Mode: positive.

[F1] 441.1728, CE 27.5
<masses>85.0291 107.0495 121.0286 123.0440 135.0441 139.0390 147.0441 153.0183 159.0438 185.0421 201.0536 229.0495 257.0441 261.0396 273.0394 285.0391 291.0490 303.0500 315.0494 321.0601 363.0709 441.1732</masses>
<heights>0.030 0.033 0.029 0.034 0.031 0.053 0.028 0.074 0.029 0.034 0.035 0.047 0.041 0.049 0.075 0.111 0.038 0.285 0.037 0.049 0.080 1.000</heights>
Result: Small ions: 139.0390 C7H7O3+, 123.0440 C7H7O2+, 107.0495 C7H7O+. Formula: undetermined. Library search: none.

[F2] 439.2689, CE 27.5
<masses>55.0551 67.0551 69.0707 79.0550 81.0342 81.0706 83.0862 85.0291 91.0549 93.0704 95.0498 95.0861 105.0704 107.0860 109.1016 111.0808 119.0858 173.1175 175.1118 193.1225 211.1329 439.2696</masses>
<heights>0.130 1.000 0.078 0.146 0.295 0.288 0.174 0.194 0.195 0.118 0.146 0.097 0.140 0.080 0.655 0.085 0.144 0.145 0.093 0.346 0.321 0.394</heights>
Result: Likely formula C24H38O7 ([M+H]+, ion C24H39O7+).
Annotated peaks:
  m/z 55.0551 C4H7+
  m/z 67.0551 C5H7+
  m/z 69.0707 C5H9+
  m/z 79.0550 C6H7+
  m/z 81.0342 C5H5O+
  m/z 81.0706 C6H9+
  m/z 83.0862 C6H11+
  m/z 85.0291 C4H5O2+
  m/z 91.0549 C7H7+
  m/z 93.0704 C7H9+
  m/z 95.0498 C6H7O+
  m/z 95.0861 C7H11+
  m/z 105.0704 C8H9+
  m/z 107.0860 C8H11+
  m/z 109.1016 C8H13+
  m/z 111.0808 C7H11O+
  m/z 119.0858 C9H11+
  m/z 173.1175 C9H17O3+
  m/z 175.1118 C12H15O+
  m/z 193.1225 C12H17O2+
  m/z 211.1329 C12H19O3+
  m/z 439.2696 C24H39O7+ precursor

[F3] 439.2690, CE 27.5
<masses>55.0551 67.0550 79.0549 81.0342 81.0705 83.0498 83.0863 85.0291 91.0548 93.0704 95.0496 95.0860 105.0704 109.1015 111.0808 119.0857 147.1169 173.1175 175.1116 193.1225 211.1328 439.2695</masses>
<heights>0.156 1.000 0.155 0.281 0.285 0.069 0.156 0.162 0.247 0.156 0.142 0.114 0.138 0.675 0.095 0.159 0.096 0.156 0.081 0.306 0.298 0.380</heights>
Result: Likely formula C24H38O7 ([M+H]+, ion C24H39O7+).
Annotated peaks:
  m/z 55.0551 C4H7+
  m/z 67.0550 C5H7+
  m/z 79.0549 C6H7+
  m/z 81.0342 C5H5O+
  m/z 81.0705 C6H9+
  m/z 83.0498 C5H7O+
  m/z 83.0863 C6H11+
  m/z 85.0291 C4H5O2+
  m/z 91.0548 C7H7+
  m/z 93.0704 C7H9+
  m/z 95.0496 C6H7O+
  m/z 95.0860 C7H11+
  m/z 105.0704 C8H9+
  m/z 109.1015 C8H13+
  m/z 111.0808 C7H11O+
  m/z 119.0857 C9H11+
  m/z 147.1169 C11H15+
  m/z 173.1175 C9H17O3+
  m/z 175.1116 C12H15O+
  m/z 193.1225 C12H17O2+
  m/z 211.1328 C12H19O3+
  m/z 439.2695 C24H39O7+ precursor

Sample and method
Study organism: Indigofera bungeana
Mass spectrometer: Q Exactive
Study: Reference metabolome of Indigofera bungeana, several tissues, redundant spectra removed
